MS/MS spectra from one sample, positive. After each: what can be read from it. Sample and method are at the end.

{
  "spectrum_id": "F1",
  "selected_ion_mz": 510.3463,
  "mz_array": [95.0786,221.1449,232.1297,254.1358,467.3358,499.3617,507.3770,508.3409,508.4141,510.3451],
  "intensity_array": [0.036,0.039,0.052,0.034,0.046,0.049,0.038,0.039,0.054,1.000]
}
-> Tentative composition C25H54NO5P2+. A better scan would help confirm this. Elutes at 8.1 min.

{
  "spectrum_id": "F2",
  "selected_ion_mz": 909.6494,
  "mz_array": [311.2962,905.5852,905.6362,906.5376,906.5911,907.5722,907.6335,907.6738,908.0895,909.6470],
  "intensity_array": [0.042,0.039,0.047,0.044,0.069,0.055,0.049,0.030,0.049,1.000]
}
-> Tentative composition C46H94NaO15+. This ion alone may not settle the call. Elutes at 8.2 min.

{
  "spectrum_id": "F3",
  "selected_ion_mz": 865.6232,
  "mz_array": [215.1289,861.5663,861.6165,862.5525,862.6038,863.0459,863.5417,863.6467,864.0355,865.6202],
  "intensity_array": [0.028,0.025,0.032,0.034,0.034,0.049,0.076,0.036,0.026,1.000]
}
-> Tentative composition C44H90NaO14+. This ion alone may not settle the call. Elutes at 8.2 min.

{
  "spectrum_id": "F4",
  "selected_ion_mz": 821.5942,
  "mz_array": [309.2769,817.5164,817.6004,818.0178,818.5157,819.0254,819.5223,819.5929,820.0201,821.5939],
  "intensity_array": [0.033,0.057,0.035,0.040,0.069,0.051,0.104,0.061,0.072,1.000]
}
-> Tentative composition C42H86NaO13+. This ion alone may not settle the call. Elutes at 8.2 min.

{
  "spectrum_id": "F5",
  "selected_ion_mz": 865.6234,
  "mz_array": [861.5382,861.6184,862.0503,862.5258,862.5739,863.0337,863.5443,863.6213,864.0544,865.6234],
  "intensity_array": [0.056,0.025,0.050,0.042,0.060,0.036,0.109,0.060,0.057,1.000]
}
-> Tentative composition C44H90NaO14+. This ion alone may not settle the call. Elutes at 8.2 min.

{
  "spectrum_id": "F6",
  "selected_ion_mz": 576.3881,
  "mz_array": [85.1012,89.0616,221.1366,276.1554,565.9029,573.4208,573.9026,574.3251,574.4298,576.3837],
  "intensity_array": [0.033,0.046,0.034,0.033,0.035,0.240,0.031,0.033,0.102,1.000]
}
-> Fragments with one fitting formula: 85.1012 C6H13+. Elutes at 8.1 min.

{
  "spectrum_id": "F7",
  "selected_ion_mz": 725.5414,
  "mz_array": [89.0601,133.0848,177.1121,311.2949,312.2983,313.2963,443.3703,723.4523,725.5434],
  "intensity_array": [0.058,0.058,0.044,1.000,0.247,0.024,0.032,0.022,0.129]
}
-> Tentatively CCCCCCCCCCCCCCCCCC(=O)OCCOCCOCCOCCOCCOCCOCCOCCOCCOCCO or a related isomer (C38H76O12, [M+H]+). Elutes at 7.9 min.
Peak assignments: 725.5434 C38H77O12+ (precursor); 311.2949 C20H39O2+; 177.1121 C8H17O4+; 89.0601 C4H9O2+
Candidates for C38H76O12 [M+H]+, with the chance of each: 0.58 CCCCCCCCCCCCCCCCCC(=O)OCCOCCOCCOCCOCCOCCOCCOCCOCCOCCO; 0.42 none of these

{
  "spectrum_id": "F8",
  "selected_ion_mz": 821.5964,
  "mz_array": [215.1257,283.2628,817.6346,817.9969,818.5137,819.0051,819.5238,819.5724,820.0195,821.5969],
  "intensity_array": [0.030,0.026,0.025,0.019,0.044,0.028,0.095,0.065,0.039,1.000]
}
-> Tentative composition C42H86NaO13+. This ion alone may not settle the call. Elutes at 8.2 min.

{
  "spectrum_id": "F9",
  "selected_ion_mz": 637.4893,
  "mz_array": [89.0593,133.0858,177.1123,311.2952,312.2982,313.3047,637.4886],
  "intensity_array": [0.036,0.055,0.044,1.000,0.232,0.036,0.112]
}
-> Tentatively CCCCCCCCCCCCCCCCCC(=O)OCCOCCOCCOCCOCCOCCOCCOCCO or a related isomer (C34H68O10, [M+H]+). Class: Fatty Acyls. Elutes at 7.9 min.
Peak assignments: 637.4886 C34H69O10+ (precursor); 311.2952 C20H39O2+
Candidates for C34H68O10 [M+H]+, with the chance of each: 0.64 CCCCCCCCCCCCCCCCCC(=O)OCCOCCOCCOCCOCCOCCOCCOCCO; 0.36 none of these

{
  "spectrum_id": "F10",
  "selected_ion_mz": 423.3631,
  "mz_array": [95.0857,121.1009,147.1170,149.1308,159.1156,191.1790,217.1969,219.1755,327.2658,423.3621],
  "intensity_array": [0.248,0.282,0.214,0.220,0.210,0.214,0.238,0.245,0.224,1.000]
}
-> Tentative composition C30H47O+. Elutes at 8.1 min.

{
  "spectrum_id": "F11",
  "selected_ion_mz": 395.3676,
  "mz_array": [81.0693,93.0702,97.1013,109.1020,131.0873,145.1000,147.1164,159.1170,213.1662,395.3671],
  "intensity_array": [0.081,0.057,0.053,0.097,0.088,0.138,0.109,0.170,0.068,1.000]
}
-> Composition C29H47+; not identified further. A better scan would help confirm this. Elutes at 8.2 min.

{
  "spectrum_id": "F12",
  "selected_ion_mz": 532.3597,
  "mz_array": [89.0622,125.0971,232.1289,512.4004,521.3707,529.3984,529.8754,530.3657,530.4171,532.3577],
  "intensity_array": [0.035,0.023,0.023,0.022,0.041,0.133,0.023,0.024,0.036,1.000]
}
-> Unknown. Elutes at 8.1 min.

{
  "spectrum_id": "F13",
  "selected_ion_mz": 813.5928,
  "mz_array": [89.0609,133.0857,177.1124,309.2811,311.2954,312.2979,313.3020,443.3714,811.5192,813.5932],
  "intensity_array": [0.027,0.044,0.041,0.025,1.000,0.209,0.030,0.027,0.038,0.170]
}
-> Tentatively CCCCCCCCCCCCCCCCCC(=O)OCCOCCOCCOCCOCCOCCOCCOCCOCCOCCOCCOCCO or a related isomer (C42H84O14, [M+H]+). A better scan would help confirm this. Elutes at 7.8 min.
Peak assignments: 813.5932 C42H85O14+ (precursor); 311.2954 C20H39O2+; 177.1124 C8H17O4+; 133.0857 C6H13O3+
Candidates for C42H84O14 [M+H]+, with the chance of each: 0.54 CCCCCCCCCCCCCCCCCC(=O)OCCOCCOCCOCCOCCOCCOCCOCCOCCOCCOCCOCCO; 0.03 CCCCCCCCC(CCCCCCCC)C(=O)OCCOCCOCCOCCOCCOCCOCCOCCOCCOCCOCCOCCO; 0.43 none of these

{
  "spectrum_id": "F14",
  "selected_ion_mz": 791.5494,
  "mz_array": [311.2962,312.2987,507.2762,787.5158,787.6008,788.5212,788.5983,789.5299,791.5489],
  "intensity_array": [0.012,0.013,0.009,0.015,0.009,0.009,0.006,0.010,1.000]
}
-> Tentative composition C40H80NaO13+. Elutes at 7.8 min.

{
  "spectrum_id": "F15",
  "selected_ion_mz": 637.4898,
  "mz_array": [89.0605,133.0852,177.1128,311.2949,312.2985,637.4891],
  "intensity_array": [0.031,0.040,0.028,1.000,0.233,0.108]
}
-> Tentatively CCCCCCCCCCCCCCCCCC(=O)OCCOCCOCCOCCOCCOCCOCCOCCO or a related isomer (C34H68O10, [M+H]+). Elutes at 7.9 min.
Peak assignments: 637.4891 C34H69O10+ (precursor); 311.2949 C20H39O2+
Candidates for C34H68O10 [M+H]+, with the chance of each: 0.64 CCCCCCCCCCCCCCCCCC(=O)OCCOCCOCCOCCOCCOCCOCCOCCO; 0.36 none of these

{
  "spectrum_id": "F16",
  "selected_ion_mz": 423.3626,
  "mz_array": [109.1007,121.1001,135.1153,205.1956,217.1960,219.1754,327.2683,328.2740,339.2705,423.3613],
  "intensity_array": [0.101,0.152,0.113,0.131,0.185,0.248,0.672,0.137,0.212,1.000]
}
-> Likely formula C30H46O ([M+H]+, ion C30H47O+). Elutes at 8.2 min.
Peak assignments: 423.3613 C30H47O+ (precursor); 327.2683 C23H35O+ (loss of C7H12); 219.1754 C15H23O+; 217.1960 C16H25+; 205.1956 C15H25+; 109.1007 C8H13+

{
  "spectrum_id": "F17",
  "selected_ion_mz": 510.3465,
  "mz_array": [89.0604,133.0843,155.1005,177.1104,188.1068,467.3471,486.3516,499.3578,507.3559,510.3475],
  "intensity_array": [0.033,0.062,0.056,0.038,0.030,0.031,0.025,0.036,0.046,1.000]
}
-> Tentative composition C25H54NO5P2+. A better scan would help confirm this. Elutes at 8.1 min.

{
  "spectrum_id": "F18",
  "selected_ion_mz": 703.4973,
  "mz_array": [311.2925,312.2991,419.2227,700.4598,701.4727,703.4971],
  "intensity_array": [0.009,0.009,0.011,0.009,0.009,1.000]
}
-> Tentative composition C36H72NaO11+. A better scan would help confirm this. Elutes at 7.9 min.

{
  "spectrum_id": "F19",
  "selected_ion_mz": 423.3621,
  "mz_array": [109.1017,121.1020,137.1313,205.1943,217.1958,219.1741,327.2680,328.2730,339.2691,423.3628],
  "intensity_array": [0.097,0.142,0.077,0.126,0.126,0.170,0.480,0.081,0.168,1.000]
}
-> Likely formula C30H46O ([M+H]+, ion C30H47O+). Elutes at 8.2 min.
Peak assignments: 423.3628 C30H47O+ (precursor); 339.2691 C24H35O+ (loss of C6H12); 327.2680 C23H35O+ (loss of C7H12); 219.1741 C15H23O+; 217.1958 C16H25+; 121.1020 C9H13+; 109.1017 C8H13+

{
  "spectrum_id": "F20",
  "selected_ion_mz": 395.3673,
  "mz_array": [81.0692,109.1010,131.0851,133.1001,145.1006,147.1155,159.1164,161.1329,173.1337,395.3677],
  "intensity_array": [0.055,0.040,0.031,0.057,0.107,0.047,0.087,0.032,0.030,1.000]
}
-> Tentative composition C29H47+. Elutes at 8.2 min.
Peak assignments: 395.3677 C29H47+ (precursor); 161.1329 C12H17+; 159.1164 C12H15+; 145.1006 C11H13+; 131.0851 C10H11+; 109.1010 C8H13+; 81.0692 C6H9+
Candidates, with the chance of each: 0.19 Ikshusterol, CCC(CCC(C)C1CCC2C3C(O)C=C4CC(O)CCC4(C)C3CCC12C)C(C)C as [M+H-2H2O]+; 0.04 Stigmast-4-ene-3,6-diol, CCC(CCC(C)C1CCC2C3CC(O)C4=CC(O)CCC4(C)C3CCC12C)C(C)C as [M+H-2H2O]+; 0.04 CCC(CCC(C)C1CCC2C3C=CC4=CC=CCC4(C)C3CCC12C)C(C)C as [M+H]+; 0.73 none of these

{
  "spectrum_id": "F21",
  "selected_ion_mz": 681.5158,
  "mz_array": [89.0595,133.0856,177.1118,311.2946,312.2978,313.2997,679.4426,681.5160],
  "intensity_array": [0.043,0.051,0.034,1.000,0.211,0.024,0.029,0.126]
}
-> Tentatively CCCCCCCCCCCCCCCCCC(=O)OCCOCCOCCOCCOCCOCCOCCOCCOCCO or a related isomer (C36H72O11, [M+H]+). Class: Fatty Acyls. Elutes at 7.9 min.
Peak assignments: 681.5160 C36H73O11+ (precursor); 311.2946 C20H39O2+; 133.0856 C6H13O3+; 89.0595 C4H9O2+
Candidates for C36H72O11 [M+H]+, with the chance of each: 0.68 CCCCCCCCCCCCCCCCCC(=O)OCCOCCOCCOCCOCCOCCOCCOCCOCCO; 0.32 none of these

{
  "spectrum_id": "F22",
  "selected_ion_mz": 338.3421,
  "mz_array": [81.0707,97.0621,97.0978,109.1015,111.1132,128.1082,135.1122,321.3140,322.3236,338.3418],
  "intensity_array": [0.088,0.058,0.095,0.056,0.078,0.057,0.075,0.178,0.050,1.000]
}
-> Composition C22H44NO+; not identified further. Elutes at 8.2 min.

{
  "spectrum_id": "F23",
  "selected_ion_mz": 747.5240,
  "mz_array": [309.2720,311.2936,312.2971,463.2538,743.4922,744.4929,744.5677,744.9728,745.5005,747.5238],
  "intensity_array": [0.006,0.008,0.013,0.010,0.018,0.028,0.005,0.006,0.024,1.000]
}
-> Tentative composition C38H76NaO12+. Elutes at 7.8 min.

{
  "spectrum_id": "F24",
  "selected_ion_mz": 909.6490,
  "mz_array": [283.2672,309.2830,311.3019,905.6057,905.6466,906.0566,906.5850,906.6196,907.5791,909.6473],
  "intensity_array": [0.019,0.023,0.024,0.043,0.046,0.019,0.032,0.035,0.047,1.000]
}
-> Tentative composition C46H94NaO15+. This ion alone may not settle the call. Elutes at 8.1 min.

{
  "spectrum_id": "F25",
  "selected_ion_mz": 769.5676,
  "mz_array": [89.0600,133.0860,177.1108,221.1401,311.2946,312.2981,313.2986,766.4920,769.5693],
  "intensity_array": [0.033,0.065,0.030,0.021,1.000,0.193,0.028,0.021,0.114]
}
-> Tentatively CCCCCCCCCCCCCCCCCC(=O)OCCOCCOCCOCCOCCOCCOCCOCCOCCOCCOCCO or a related isomer (C40H80O13, [M+H]+). Elutes at 7.9 min.
Peak assignments: 769.5693 C40H81O13+ (precursor); 311.2946 C20H39O2+; 133.0860 C6H13O3+
Candidates for C40H80O13 [M+H]+, with the chance of each: 0.65 CCCCCCCCCCCCCCCCCC(=O)OCCOCCOCCOCCOCCOCCOCCOCCOCCOCCOCCO; 0.35 none of these

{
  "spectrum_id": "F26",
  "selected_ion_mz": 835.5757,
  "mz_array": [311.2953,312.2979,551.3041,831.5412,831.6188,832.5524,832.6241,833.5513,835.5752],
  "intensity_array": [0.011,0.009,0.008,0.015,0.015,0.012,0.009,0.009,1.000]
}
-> Tentative composition C42H84NaO14+. This ion alone may not settle the call. Elutes at 7.8 min.

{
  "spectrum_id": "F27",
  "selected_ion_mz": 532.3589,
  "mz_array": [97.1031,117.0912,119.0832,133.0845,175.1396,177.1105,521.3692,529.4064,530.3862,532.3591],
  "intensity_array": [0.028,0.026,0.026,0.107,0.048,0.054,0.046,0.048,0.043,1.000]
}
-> Fragments with one fitting formula: 117.0912 C6H13O2+. Elutes at 8.1 min.

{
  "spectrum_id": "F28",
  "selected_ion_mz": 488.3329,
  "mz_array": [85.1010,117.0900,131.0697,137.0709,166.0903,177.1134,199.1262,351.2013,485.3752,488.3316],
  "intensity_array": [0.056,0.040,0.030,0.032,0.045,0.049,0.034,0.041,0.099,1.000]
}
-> Fragments with one fitting formula: 85.1010 C6H13+. Elutes at 8.1 min.

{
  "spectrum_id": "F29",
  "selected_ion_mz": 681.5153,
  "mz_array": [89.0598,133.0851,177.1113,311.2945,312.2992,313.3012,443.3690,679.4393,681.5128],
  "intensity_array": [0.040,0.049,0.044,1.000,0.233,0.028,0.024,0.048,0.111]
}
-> Likely formula C36H72O11 ([M+H]+, ion C36H73O11+). A better scan would help confirm this. Elutes at 7.9 min.
Peak assignments: 681.5128 C36H73O11+ (precursor); 311.2945 C20H39O2+; 133.0851 C6H13O3+
Candidates for C36H72O11 [M+H]+, with the chance of each: 0.28 CCCCCCCCCCCCCCCCCC(=O)OCCOCCOCCOCCOCCOCCOCCOCCOCCO; 0.72 none of these

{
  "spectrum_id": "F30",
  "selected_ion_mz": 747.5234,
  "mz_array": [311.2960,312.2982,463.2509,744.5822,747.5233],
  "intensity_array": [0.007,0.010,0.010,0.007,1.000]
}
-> Likely formula C38H76O12 ([M+Na]+, ion C38H76NaO12+). Elutes at 7.9 min.
Peak assignments: 747.5233 C38H76NaO12+ (precursor); 463.2509 C20H40NaO10+; 311.2960 C20H39O2+
Candidates for C38H76O12 [M+Na]+, with the chance of each: 0.51 CCCCCCCCCCCCCCCCCC(=O)OCCOCCOCCOCCOCCOCCOCCOCCOCCOCCO; 0.49 none of these

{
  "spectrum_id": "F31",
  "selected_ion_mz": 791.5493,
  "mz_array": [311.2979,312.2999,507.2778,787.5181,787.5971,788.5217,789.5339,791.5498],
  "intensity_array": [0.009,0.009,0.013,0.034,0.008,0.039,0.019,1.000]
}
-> Tentative composition C40H80NaO13+. Elutes at 7.8 min.

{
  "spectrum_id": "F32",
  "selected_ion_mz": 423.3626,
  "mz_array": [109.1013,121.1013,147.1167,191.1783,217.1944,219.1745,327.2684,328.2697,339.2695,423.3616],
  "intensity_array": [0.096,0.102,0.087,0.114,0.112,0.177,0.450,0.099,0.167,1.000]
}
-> Likely formula C30H46O ([M+H]+, ion C30H47O+). Elutes at 8.1 min.
Peak assignments: 423.3616 C30H47O+ (precursor); 339.2695 C24H35O+ (loss of C6H12); 327.2684 C23H35O+ (loss of C7H12); 219.1745 C15H23O+; 217.1944 C16H25+; 147.1167 C11H15+; 121.1013 C9H13+; 109.1013 C8H13+

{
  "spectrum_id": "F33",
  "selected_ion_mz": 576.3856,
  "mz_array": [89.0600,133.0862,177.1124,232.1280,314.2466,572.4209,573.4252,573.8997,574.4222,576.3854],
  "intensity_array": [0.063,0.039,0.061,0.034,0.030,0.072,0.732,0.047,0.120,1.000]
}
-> Fragments with one fitting formula: 133.0862 C6H13O3+, 89.0600 C4H9O2+. Elutes at 8.0 min.

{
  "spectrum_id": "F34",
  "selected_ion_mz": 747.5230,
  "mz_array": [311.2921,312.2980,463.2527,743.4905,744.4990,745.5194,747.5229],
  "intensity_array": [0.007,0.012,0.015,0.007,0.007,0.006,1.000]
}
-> Tentative composition C38H76NaO12+. A better scan would help confirm this. Elutes at 7.8 min.
